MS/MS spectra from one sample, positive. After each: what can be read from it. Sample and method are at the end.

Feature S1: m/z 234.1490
84.0814(83) <C5H10N+>
101.9781(7)
112.9958(9)
131.9297(9)
132.0994(8)
135.9454(9)
143.9953(8)
146.9978(8)
152.9324(7)
153.0850(7)
156.0793(7)
157.1045(8)
166.0287(9)
191.0334(7)
193.0014(10)
195.0396(8)
211.9319(9)
234.1478(100) <C14H20NO2+ (precursor)>
Tentative composition C14H20NO2+. Confidence 0.89. Observed at 167 s.

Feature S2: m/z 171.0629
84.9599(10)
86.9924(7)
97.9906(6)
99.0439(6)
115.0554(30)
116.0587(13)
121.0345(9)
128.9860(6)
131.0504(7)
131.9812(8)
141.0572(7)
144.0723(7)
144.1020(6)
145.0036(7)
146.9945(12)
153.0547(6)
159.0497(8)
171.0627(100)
Low-mass fragments fit 99.0439 C5H7O2+. Observed at 107 s.

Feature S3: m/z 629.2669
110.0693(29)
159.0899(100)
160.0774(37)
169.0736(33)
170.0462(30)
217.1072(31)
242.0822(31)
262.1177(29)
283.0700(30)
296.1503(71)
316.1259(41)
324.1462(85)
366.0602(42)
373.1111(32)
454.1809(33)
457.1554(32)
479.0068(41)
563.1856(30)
Not annotated. Observed at 124 s.

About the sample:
Organism: Homo sapiens
Instrument: maXis 4G
Study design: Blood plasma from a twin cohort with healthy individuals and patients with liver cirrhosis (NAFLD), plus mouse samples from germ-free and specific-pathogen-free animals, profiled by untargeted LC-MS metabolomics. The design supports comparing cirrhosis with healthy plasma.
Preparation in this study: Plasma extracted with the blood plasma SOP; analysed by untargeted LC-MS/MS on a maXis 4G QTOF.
Clinical group: healthy
Material: blood plasma
Data set: Nobel twin study blood plasma
Repository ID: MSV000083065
